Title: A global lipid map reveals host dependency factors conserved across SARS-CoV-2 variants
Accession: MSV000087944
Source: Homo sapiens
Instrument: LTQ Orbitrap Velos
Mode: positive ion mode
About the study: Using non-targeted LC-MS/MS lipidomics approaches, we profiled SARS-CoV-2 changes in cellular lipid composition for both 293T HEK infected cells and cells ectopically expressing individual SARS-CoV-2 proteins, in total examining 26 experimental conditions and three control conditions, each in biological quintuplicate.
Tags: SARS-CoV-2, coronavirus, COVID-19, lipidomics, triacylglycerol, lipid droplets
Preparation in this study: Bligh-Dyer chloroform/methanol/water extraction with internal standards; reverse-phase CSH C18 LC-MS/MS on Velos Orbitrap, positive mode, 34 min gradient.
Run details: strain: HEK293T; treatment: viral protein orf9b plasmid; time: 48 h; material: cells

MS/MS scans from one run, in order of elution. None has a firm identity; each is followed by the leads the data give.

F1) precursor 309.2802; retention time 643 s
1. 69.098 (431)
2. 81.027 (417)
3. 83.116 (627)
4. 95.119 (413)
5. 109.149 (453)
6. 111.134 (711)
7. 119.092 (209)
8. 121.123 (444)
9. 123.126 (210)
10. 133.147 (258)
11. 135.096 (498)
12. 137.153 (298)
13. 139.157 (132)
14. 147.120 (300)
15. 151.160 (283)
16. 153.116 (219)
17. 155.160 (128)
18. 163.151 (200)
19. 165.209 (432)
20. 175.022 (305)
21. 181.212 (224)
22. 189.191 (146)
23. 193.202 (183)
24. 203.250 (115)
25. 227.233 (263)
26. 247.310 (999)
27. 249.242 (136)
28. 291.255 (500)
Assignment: Best ion formula, uncertain: C20H37O2+. Much of the strong signal is not assigned to this ion.

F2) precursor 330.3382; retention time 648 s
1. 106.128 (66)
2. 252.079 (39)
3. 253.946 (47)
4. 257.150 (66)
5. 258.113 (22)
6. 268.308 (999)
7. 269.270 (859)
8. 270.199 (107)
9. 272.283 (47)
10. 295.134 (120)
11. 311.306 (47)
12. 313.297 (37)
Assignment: Best ion formula, uncertain: C20H44NO2+. Much of the strong signal is not assigned to this ion.

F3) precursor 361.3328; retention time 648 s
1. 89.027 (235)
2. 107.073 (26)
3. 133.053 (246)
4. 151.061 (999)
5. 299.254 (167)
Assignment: Composition C21H45O4+; not identified further. This scan alone may not settle the call. Much of the strong signal is not assigned to this ion.

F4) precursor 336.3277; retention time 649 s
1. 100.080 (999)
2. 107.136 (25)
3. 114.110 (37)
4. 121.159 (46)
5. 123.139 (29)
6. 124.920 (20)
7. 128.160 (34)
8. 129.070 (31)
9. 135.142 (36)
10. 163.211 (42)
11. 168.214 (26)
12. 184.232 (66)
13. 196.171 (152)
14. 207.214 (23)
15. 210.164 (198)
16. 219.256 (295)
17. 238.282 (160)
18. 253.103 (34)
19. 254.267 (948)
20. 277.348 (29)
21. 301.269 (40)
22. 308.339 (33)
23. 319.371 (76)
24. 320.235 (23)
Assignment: Best ion formula, uncertain: C22H42NO+. This scan alone may not settle the call. Much of the strong signal is not assigned to this ion.

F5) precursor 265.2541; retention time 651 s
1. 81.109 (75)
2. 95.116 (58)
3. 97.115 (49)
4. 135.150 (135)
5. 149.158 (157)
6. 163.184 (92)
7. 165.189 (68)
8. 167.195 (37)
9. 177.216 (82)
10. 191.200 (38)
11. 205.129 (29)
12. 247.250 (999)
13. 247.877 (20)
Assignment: Composition C18H33O+; not identified further. This scan alone may not settle the call. Much of the strong signal is not assigned to this ion.

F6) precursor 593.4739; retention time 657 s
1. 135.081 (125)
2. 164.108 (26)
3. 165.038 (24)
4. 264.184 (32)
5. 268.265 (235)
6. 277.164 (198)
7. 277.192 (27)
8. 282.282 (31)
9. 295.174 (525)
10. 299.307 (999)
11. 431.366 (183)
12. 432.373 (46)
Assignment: Ranked ion formulas (unconfirmed): C35H65N2O3S+ (94% of fragment height). Fragments with one fitting formula: 135.081 C9H11O+.

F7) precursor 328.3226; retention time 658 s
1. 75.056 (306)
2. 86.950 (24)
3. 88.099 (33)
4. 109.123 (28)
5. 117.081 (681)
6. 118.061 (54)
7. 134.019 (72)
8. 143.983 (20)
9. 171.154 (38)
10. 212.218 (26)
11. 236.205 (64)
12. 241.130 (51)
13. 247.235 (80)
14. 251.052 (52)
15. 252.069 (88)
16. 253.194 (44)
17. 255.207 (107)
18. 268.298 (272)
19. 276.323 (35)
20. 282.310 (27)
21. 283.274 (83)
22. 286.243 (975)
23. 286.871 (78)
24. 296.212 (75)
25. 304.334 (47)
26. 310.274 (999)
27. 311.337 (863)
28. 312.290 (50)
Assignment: Best ion formula, uncertain: C20H42NO2+. Much of the strong signal is not assigned to this ion.

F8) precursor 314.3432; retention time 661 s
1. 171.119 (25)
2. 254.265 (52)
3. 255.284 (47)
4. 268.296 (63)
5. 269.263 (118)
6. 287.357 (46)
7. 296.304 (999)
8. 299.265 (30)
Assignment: Best ion formula, uncertain: C20H44NO+. This scan alone may not settle the call. Much of the strong signal is not assigned to this ion.

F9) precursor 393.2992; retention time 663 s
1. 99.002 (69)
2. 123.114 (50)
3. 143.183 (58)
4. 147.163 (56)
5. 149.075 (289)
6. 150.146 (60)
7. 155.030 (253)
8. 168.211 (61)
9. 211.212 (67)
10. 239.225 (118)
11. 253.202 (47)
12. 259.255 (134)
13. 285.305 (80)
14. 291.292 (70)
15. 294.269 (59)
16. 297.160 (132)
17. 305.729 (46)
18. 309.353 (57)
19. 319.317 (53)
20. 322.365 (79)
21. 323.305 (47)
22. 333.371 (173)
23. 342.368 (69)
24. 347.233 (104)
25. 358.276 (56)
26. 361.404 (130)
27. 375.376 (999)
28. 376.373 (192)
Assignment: Composition C22H42NaO4+; not identified further. This ion alone may not settle the call. Much of the strong signal is not assigned to this ion.

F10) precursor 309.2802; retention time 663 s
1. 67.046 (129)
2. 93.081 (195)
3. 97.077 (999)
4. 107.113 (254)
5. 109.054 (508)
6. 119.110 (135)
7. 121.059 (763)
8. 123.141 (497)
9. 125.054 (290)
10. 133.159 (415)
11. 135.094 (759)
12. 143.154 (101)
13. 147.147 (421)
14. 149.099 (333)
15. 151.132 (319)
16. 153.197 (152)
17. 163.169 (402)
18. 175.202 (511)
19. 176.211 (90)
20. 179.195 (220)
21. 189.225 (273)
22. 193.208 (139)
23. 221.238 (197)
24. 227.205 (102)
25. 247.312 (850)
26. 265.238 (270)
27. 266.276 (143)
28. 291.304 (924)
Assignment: Best ion formula, uncertain: C20H37O2+. Much of the strong signal is not assigned to this ion.

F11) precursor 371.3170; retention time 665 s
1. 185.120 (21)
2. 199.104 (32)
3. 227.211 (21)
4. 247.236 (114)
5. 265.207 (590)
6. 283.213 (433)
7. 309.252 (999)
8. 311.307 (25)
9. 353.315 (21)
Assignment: Best ion formula, uncertain: C22H43O4+. Much of the strong signal is not assigned to this ion.

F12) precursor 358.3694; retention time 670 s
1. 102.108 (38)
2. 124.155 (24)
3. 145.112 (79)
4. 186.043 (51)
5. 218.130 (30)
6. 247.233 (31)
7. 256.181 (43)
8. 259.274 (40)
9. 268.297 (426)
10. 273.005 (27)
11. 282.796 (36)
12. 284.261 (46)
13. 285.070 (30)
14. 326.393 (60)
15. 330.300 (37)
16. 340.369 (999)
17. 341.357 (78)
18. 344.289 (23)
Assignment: Best ion formula, uncertain: C22H48NO2+.

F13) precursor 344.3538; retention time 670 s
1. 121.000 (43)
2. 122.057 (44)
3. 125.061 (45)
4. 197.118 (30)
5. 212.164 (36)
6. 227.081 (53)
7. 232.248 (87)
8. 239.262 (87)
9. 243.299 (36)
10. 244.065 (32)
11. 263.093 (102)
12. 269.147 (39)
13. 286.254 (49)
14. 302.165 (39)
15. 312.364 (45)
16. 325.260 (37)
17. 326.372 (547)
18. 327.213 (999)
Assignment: Best ion formula, uncertain: C21H46NO2+. Much of the strong signal is not assigned to this ion.

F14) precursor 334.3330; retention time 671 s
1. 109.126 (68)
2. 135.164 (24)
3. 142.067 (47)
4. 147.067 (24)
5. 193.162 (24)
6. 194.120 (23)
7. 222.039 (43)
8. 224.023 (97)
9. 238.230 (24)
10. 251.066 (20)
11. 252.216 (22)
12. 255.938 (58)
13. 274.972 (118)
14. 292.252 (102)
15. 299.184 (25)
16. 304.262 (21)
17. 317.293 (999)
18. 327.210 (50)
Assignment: Best ion formula, uncertain: C19H44NO3+. This ion alone may not settle the call.

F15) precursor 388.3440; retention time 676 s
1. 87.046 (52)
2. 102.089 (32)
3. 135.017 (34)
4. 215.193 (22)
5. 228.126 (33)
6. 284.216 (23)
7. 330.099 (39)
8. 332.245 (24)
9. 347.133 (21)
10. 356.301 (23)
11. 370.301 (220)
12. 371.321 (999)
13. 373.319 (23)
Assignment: Best ion formula, uncertain: C22H46NO4+. This scan alone may not settle the call.

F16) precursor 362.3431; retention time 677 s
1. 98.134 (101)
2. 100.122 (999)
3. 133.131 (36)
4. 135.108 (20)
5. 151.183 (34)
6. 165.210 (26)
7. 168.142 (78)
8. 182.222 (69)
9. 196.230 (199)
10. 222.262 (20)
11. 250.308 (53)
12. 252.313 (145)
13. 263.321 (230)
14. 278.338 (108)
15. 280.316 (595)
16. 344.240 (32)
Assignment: Best ion formula, uncertain: C24H44NO+. Much of the strong signal is not assigned to this ion.

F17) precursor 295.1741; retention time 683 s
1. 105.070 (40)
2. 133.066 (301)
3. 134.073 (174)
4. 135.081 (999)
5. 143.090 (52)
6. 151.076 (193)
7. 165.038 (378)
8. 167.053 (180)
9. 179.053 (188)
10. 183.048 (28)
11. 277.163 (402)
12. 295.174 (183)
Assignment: Best ion formula, uncertain: C17H27O2S+.
Annotated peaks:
- m/z 295.174 precursor
- m/z 277.163 C17H25OS+ (loss of H2O)
- m/z 179.053 C10H11OS+
- m/z 167.053 C9H11OS+
- m/z 165.038 C9H9OS+
- m/z 151.076 C9H11O2+
- m/z 143.090 C8H15S+
- m/z 135.081 C9H11O+
- m/z 134.073 C9H10O+•
- m/z 133.066 C9H9O+
- m/z 105.070 C8H9+

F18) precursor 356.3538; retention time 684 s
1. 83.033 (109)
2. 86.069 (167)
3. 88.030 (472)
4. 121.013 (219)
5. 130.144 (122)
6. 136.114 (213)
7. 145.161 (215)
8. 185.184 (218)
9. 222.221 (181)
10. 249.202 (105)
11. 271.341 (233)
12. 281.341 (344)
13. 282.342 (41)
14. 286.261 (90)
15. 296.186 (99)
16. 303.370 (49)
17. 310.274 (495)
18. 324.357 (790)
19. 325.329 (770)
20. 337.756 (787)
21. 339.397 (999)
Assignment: Best ion formula, uncertain: C22H46NO2+. Much of the strong signal is not assigned to this ion.

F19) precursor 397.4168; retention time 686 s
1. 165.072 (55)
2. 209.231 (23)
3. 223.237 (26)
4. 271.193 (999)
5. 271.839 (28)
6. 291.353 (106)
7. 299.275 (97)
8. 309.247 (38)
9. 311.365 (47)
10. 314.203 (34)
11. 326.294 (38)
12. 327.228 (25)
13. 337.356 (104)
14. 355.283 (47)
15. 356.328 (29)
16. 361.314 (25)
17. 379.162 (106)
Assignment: Best ion formula, uncertain: C25H53N2O+. This scan alone may not settle the call. Much of the strong signal is not assigned to this ion.
